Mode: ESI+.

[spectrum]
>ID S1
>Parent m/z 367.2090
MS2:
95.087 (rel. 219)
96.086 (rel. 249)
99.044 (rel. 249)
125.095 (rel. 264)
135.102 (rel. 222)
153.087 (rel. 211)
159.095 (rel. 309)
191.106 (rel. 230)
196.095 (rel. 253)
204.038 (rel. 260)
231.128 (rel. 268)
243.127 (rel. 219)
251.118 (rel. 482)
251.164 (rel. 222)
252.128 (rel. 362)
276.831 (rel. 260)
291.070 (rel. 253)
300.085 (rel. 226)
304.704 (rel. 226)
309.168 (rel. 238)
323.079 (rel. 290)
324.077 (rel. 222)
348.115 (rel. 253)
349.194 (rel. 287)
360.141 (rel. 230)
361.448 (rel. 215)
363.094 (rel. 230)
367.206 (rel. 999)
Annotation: Best ion formula, uncertain: C18H32NaO6+. This spectrum alone may not be enough to confirm it. Much of the strong signal is not assigned to this ion. It comes off at 212 s.

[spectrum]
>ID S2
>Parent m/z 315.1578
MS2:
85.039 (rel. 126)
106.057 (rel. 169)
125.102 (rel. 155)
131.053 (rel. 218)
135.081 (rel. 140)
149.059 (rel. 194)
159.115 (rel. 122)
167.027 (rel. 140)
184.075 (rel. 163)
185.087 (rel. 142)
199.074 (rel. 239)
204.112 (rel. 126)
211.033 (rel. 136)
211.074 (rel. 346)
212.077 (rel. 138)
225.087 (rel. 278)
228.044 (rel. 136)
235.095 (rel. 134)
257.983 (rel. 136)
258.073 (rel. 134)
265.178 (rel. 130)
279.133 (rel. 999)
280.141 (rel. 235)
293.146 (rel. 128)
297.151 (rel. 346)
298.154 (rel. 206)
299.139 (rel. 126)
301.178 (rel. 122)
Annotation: Likely formula C19H22O4 ([M+H]+, ion C19H23O4+). Much of the strong signal is not assigned to this ion. It comes off at 214 s.

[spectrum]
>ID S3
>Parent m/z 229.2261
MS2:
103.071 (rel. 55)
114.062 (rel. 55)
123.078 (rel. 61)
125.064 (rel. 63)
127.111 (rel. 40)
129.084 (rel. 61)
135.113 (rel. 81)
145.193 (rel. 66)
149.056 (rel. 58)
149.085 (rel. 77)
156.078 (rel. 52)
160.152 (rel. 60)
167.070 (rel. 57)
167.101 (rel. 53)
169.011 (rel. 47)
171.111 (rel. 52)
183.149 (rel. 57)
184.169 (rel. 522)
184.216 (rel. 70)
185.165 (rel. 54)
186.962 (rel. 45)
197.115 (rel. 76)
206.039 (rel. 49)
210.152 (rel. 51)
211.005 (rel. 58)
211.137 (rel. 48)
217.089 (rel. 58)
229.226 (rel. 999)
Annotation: Precursor loses C2H7N to 184.169. Composition C13H29N2O+; not identified further. This scan alone may not settle the call. It comes off at 215 s.

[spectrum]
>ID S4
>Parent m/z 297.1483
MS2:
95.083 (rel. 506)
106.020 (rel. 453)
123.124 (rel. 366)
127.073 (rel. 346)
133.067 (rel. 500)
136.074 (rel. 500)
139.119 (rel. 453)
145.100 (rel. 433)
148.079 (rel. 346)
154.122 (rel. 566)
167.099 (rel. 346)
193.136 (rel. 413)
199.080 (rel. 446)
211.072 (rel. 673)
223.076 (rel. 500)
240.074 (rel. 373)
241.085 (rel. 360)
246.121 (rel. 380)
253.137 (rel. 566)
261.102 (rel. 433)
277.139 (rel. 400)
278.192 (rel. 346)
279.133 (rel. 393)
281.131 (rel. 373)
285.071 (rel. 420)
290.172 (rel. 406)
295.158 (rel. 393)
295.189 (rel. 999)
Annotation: Precursor loses C4H8 to 241.085. Best ion formula, uncertain: C19H21O3+. Much of the strong signal is not assigned to this ion. It comes off at 215 s.

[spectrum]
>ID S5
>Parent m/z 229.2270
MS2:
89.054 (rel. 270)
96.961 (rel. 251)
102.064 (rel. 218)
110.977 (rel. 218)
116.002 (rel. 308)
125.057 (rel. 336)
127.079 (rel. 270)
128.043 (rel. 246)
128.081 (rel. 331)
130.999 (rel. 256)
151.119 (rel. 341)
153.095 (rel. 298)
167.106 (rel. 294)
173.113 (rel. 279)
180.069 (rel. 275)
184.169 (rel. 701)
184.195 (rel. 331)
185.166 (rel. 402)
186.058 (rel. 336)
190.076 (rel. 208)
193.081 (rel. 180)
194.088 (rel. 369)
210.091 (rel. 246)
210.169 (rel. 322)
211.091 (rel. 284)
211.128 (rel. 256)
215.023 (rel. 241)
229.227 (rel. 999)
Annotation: Precursor loses C2H7N to 184.169. Composition C13H29N2O+; not identified further. This scan alone may not settle the call. Much of the strong signal is not assigned to this ion. It comes off at 216 s.

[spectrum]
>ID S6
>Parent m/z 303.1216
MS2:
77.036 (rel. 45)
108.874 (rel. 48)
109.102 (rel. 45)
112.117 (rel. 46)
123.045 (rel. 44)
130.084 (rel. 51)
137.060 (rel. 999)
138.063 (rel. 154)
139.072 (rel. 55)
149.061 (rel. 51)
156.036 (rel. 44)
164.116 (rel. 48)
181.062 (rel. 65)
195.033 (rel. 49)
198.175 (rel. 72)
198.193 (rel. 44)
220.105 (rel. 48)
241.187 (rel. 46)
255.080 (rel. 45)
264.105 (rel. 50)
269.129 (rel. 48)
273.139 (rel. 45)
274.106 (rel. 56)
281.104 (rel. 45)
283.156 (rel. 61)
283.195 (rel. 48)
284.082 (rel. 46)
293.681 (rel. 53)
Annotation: Best ion formula, uncertain: C17H19O5+. Confidence 0.82. It comes off at 218 s.

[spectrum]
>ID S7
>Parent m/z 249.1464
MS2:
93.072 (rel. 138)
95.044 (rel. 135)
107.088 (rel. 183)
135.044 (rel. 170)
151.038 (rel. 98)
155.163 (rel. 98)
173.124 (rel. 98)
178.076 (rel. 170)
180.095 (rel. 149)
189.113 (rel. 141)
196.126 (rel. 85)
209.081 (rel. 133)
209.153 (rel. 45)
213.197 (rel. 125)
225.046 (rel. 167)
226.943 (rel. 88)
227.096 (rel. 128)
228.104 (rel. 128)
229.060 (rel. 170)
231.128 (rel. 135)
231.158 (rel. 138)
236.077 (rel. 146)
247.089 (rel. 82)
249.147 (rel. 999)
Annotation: Best ion formula, uncertain: C13H22NaO3+. This scan alone may not settle the call. Much of the strong signal is not assigned to this ion. It comes off at 218 s.

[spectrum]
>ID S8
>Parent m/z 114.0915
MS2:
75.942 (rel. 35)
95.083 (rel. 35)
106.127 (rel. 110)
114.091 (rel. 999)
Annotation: Best ion formula, uncertain: C6H12NO+. This scan alone may not settle the call. It comes off at 218 s.

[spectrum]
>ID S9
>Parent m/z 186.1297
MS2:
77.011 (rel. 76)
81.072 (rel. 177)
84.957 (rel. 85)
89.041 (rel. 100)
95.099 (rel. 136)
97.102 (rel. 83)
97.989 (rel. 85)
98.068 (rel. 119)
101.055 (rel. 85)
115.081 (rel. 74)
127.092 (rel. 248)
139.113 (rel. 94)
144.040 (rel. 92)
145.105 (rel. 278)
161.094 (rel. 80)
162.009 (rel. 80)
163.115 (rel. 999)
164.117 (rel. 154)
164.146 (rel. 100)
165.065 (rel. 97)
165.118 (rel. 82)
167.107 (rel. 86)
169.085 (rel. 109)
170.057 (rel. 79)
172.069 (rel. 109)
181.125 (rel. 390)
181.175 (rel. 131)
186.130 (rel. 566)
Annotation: By mass alone: 97.102 C7H13+. Formula: undetermined. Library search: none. It comes off at 219 s.

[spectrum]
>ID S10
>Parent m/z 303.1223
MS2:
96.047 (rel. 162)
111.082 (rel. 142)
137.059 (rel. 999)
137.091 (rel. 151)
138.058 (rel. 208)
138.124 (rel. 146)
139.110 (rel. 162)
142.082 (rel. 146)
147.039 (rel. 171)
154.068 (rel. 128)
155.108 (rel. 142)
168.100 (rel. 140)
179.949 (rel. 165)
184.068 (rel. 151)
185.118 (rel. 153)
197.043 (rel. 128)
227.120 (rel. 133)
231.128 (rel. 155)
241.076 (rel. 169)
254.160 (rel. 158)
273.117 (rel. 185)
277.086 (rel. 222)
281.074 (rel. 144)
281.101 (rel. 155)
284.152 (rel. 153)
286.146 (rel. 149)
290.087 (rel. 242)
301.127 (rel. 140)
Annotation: Best ion formula, uncertain: C17H19O5+. Much of the strong signal is not assigned to this ion. It comes off at 219 s.

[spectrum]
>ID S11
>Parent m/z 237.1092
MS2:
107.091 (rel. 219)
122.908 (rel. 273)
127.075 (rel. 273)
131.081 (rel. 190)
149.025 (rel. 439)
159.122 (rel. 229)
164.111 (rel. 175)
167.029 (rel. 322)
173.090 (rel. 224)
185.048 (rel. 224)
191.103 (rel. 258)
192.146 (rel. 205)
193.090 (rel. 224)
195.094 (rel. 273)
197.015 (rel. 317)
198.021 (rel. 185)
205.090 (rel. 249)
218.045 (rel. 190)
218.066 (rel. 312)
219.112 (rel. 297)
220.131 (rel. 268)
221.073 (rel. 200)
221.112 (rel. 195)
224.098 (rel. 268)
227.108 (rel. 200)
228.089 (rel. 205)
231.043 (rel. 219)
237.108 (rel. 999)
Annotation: Precursor loses CH2O2 to 191.103. Best ion formula, uncertain: C11H18NaO4+. Another ion of the same compound would help confirm this. Much of the strong signal is not assigned to this ion. It comes off at 220 s.

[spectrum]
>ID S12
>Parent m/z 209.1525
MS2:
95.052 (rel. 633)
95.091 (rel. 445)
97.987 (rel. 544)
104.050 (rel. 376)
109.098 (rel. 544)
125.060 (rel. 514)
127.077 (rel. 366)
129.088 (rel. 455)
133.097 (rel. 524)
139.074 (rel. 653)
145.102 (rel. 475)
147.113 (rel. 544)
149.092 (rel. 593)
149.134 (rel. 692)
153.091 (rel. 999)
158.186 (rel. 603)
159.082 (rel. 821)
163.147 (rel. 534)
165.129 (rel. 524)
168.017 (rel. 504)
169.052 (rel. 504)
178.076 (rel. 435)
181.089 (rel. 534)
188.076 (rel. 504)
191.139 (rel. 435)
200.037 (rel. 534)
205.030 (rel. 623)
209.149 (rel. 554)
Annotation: Precursor loses CH2O2 to 163.147, C4H8 to 153.091. Likely formula C13H20O2 ([M+H]+, ion C13H21O2+). Much of the strong signal is not assigned to this ion. It comes off at 220 s.

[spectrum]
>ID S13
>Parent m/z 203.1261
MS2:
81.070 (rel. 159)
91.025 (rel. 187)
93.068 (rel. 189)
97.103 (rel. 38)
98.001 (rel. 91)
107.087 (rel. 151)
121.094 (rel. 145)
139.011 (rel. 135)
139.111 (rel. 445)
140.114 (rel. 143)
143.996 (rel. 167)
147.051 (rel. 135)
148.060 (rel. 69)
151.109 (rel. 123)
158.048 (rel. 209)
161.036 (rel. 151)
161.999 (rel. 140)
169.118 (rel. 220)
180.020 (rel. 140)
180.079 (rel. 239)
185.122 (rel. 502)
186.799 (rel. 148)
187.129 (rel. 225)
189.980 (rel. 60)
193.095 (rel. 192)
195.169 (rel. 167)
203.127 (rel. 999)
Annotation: Precursor loses CH2O2 + H2O to 139.111. Composition C10H19O4+; not identified further. This scan alone may not settle the call. Much of the strong signal is not assigned to this ion. It comes off at 221 s.

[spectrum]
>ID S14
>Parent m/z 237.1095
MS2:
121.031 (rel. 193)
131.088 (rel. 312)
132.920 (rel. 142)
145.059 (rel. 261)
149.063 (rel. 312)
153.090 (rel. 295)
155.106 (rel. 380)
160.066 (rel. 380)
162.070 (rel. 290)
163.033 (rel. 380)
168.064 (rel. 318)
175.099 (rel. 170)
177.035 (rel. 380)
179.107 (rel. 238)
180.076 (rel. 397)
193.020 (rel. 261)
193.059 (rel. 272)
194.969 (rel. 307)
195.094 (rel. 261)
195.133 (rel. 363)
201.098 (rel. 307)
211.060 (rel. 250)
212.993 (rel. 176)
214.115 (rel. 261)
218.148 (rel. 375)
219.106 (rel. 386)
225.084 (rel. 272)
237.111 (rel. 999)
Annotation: Best ion formula, uncertain: C11H18NaO4+. Another ion of the same compound would help confirm this. Much of the strong signal is not assigned to this ion. It comes off at 221 s.

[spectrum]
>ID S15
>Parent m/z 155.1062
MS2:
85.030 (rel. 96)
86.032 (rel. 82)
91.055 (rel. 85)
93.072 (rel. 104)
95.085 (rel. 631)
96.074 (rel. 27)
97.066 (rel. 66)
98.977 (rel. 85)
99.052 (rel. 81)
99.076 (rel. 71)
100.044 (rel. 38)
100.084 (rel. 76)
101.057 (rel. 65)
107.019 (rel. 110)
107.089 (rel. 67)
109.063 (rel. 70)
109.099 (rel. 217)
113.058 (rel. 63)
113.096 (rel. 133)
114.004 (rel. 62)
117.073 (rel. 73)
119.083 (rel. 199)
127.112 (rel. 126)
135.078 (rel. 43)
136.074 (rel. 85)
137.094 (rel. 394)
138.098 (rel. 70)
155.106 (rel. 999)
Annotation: Precursor loses CO to 127.112, C2H2O to 113.096, C2H4O2 to 95.085. Composition C9H15O2+; not identified further. This scan alone may not settle the call. It comes off at 221 s.

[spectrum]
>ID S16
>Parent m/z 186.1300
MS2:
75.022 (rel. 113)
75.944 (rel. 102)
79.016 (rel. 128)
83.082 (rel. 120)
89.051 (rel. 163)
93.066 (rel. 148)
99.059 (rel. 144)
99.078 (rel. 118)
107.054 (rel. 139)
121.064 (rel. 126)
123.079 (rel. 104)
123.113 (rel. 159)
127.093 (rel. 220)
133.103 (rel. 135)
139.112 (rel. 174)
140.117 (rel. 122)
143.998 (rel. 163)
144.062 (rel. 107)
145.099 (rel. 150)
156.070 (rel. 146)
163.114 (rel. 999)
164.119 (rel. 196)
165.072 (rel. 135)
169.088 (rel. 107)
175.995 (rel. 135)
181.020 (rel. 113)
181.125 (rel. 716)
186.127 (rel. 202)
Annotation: Formula: undetermined. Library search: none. It comes off at 222 s.

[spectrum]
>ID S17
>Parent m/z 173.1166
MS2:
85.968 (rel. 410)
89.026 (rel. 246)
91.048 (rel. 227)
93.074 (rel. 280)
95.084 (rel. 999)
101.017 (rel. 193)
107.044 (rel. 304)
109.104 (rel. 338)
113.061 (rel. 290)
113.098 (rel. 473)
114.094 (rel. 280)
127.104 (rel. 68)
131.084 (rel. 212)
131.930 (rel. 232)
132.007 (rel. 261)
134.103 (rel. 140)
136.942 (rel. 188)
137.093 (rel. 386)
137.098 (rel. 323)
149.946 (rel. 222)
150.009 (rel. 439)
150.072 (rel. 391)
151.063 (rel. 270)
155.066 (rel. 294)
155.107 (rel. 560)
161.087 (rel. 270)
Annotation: Precursor loses H2O to 155.107. Composition C9H17O3+; not identified further. Much of the strong signal is not assigned to this ion. It comes off at 223 s.

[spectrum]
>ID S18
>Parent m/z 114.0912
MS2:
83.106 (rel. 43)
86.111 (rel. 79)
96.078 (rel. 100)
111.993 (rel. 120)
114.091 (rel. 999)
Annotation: Composition C6H12NO+; not identified further. It comes off at 226 s.

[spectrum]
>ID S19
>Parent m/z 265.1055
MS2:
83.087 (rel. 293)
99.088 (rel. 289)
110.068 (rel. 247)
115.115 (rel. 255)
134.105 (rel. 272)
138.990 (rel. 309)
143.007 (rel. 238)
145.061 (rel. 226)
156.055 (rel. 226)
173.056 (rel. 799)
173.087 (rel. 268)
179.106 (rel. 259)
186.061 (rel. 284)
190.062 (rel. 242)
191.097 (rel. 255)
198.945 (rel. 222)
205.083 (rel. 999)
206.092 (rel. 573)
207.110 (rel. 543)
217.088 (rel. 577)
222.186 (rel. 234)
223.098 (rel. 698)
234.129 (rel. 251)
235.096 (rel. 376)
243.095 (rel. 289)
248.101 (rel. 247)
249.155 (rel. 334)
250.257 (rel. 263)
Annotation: Precursor loses CH2O to 235.096, C3H2O3 to 179.106. Best ion formula, uncertain: C14H17O5+. Much of the strong signal is not assigned to this ion. It comes off at 227 s.

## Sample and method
Organism: Homo sapiens
Instrument: maXis
Material: skin swab, palm
Extract: ethanol-water (1:1)
Method: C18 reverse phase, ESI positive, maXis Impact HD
Clinical group: healthy
Project: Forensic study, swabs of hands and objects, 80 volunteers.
